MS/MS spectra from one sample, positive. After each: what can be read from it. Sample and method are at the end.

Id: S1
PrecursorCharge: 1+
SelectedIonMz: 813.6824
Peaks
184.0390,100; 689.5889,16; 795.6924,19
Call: A weak lead: SM 42:2;O2, C47H93N2O6P, [M+H]+. This scan alone may not settle the call. Confidence 0.70. Elutes at 23.1 min.
Peak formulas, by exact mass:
- 184.0390 C11H6NO2+

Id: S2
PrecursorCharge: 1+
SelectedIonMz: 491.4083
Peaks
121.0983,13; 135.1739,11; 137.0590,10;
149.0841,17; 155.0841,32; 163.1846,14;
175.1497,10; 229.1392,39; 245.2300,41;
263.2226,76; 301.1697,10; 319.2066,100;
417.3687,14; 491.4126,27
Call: Ion formula C31H55O4+; adduct and structure open. This scan alone may not settle the call. Much of the strong signal is not assigned to this ion. Elutes at 22.8 min.

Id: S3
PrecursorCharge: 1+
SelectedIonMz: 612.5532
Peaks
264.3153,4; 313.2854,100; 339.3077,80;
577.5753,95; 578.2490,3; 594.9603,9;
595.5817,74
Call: Ion formula C37H74NO5+; adduct and structure open. This scan alone may not settle the call. Much of the strong signal is not assigned to this ion. Elutes at 23.3 min.

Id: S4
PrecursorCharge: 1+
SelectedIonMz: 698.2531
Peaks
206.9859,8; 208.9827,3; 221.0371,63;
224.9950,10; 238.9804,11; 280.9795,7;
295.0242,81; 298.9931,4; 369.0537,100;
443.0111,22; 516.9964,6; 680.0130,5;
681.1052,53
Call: Reads as siloxane background ion. This scan alone may not settle the call. Confidence 0.93. Elutes at 23.1 min.

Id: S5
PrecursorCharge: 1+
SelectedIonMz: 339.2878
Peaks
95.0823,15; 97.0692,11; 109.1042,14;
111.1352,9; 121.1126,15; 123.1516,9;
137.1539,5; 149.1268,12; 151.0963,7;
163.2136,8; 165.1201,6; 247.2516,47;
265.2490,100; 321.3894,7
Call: Ion formula probably C21H39O3+. This scan alone may not settle the call. Much of the strong signal is not assigned to this ion. Elutes at 23.4 min.

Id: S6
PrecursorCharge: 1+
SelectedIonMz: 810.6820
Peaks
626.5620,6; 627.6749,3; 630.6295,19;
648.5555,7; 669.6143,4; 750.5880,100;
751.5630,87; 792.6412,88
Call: Ion formula C48H92NO8+; adduct and structure open. This scan alone may not settle the call. Much of the strong signal is not assigned to this ion. Elutes at 23.5 min.

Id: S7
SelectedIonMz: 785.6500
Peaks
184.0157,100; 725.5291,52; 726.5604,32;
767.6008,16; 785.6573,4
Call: A weak lead: SM 40:2;O2, C45H89N2O6P, [M+H]+. This scan alone may not settle the call. Confidence 0.64. Elutes at 22.6 min.
Peak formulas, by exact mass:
- 184.0157 C7H7NO3P+
- 785.6573 C45H90N2O6P+ (precursor)

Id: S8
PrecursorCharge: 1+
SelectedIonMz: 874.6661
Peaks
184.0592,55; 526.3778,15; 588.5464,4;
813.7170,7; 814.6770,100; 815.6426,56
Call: Ion formula probably C52H93NO7P+. This scan alone may not settle the call. Elutes at 23.0 min.

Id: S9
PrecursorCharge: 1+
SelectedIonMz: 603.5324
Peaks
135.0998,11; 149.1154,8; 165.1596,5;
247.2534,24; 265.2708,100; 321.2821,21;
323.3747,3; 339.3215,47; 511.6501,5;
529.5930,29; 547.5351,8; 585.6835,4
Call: Ion formula C39H71O4+; adduct and structure open. This scan alone may not settle the call. Much of the strong signal is not assigned to this ion. Elutes at 23.4 min.

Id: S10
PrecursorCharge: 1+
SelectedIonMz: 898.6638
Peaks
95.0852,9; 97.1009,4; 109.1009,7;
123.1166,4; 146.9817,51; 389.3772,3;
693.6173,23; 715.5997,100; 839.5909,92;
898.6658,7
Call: A weak lead: PC O-44:6, C52H94NO7P, [M+Na]+. Confidence 0.67. Elutes at 23.1 min.
Peak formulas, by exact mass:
- 95.0852 C7H11+
- 97.1009 C7H13+
- 109.1009 C8H13+
- 146.9817 C2H5NaO4P+
- 839.5909 C49H85NaO7P+ (C3H9N lost)
- 898.6658 C52H94NNaO7P+ (precursor)

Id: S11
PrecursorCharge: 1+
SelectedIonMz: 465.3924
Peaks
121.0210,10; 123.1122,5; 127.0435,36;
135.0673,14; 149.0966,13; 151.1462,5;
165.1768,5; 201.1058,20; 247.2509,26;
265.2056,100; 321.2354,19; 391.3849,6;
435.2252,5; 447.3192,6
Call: Ion formula C29H53O4+; adduct and structure open. This scan alone may not settle the call. Much of the strong signal is not assigned to this ion. Elutes at 22.7 min.

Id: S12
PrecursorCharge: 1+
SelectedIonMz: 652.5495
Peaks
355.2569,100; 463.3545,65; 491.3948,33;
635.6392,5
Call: Ion formula C39H74NO6+; adduct and structure open. This scan alone may not settle the call. Much of the strong signal is not assigned to this ion. Elutes at 22.9 min.

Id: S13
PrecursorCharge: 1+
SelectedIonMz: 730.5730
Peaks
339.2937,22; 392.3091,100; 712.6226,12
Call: Ion formula probably C41H81NO7P+. Likely class: Glycerophospholipids. Confidence 0.85. Elutes at 23.0 min.

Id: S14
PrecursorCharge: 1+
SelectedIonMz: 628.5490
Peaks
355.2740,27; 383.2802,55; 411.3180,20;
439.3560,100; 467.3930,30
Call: Ion formula C37H74NO6+; adduct and structure open. This scan alone may not settle the call. Much of the strong signal is not assigned to this ion. Elutes at 23.5 min.

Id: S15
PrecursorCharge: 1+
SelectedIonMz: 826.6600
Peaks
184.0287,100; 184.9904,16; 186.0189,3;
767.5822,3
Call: Ion formula probably C48H91NO7P+. What was isolated is the M+2 isotope of that ion. Confidence 0.54. Elutes at 23.1 min.

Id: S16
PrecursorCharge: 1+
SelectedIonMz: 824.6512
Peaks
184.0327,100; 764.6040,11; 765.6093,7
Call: Ion formula probably C48H91NO7P+. This scan alone may not settle the call. Elutes at 23.0 min.

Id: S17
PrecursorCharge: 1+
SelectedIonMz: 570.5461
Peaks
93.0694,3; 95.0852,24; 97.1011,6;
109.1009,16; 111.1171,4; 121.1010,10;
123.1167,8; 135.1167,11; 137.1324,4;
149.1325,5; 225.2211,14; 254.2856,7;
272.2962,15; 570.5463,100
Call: Ion formula probably C35H72NO4+. This scan alone may not settle the call. Confidence 0.77. Elutes at 22.7 min.
Peak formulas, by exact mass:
- 93.0694 C7H9+
- 95.0852 C7H11+
- 97.1011 C7H13+
- 109.1009 C8H13+
- 111.1171 C8H15+
- 121.1010 C9H13+
- 123.1167 C9H15+
- 135.1167 C10H15+
- 137.1324 C10H17+
- 149.1325 C11H17+
- 225.2211 C15H29O+
- 570.5463 C35H72NO4+ (precursor)

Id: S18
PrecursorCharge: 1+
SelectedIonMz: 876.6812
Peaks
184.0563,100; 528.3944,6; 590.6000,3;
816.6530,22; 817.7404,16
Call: Ion formula probably C52H95NO7P+. This scan alone may not settle the call. Elutes at 23.4 min.

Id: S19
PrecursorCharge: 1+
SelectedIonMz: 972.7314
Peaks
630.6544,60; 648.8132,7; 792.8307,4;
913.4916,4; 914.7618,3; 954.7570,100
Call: Ion formula probably C54H102NO13+. This scan alone may not settle the call. Much of the strong signal is not assigned to this ion. Elutes at 23.2 min.

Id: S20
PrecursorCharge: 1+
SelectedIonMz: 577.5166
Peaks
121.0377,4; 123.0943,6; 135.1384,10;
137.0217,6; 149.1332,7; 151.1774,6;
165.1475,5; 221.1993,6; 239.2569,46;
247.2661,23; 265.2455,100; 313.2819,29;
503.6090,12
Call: Ion formula probably C37H69O4+. This scan alone may not settle the call. Much of the strong signal is not assigned to this ion. Elutes at 23.3 min.

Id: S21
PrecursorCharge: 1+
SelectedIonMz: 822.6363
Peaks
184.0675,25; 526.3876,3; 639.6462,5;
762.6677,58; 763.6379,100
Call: Ion formula probably C48H89NO7P+. This scan alone may not settle the call. Confidence 0.73. Elutes at 22.9 min.
Peak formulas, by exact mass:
- 639.6462 C45H83O+
- 763.6379 C47H88O5P+ (CHNO2 lost)

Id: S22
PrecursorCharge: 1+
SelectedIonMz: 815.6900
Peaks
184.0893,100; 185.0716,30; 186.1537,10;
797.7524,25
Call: A weak lead: SM 42:2;O2, C47H93N2O6P, [M+H]+. What was isolated is the M+2 isotope of that ion. Confidence 0.54. Elutes at 23.5 min.

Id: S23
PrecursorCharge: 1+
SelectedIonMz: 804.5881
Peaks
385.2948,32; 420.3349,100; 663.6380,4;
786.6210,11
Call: Ion formula C47H83NO7P+; adduct and structure open. Likely class: Glycerophospholipids. This scan alone may not settle the call. Confidence 0.98. Elutes at 22.8 min.

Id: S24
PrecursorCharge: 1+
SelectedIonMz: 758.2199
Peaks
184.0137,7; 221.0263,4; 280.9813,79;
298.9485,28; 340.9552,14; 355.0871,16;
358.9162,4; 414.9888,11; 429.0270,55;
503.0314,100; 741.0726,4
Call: Reads as siloxane background ion. This scan alone may not settle the call. Confidence 0.93. Elutes at 22.8 min.

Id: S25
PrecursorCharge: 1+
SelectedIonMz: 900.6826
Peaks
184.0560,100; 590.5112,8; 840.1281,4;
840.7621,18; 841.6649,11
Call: Ion formula probably C54H95NO7P+. This scan alone may not settle the call. Elutes at 22.8 min.

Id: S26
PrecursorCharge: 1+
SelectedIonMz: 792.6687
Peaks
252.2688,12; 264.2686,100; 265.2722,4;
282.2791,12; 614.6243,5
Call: Probably HexCer 42:2;O2, C48H91NO8, as [M+H-H2O]+. Confidence 0.82. Elutes at 23.4 min.
Peak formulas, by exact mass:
- 252.2688 C17H34N+
- 264.2686 C18H34N+
- 282.2791 C18H36NO+
- 614.6243 C42H80NO+

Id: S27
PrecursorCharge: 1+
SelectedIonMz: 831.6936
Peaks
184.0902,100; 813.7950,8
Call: Ion formula probably C47H96N2O7P+. This scan alone may not settle the call. Elutes at 22.6 min.

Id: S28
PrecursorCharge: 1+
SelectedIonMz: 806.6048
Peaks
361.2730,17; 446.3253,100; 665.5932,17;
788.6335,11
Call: A weak lead: PE O-42:6, C47H84NO7P, [M+H]+. Confidence 0.70. Elutes at 23.0 min.
Peak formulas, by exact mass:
- 361.2730 C23H37O3+
- 446.3253 C27H44NO4+

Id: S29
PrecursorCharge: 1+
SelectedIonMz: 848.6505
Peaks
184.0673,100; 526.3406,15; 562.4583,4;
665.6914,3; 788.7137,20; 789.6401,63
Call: Ion formula probably C50H91NO7P+. Much of the strong signal is not assigned to this ion. Elutes at 22.9 min.

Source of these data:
Organism or sample type: Homo sapiens
Acquired on: LTQ Velos ETD
Sample: material: blood plasma; method: LC-MS/MS lipidomics positive mode; clinical group: undiagnosed disease network participant (proband or relative)
Project: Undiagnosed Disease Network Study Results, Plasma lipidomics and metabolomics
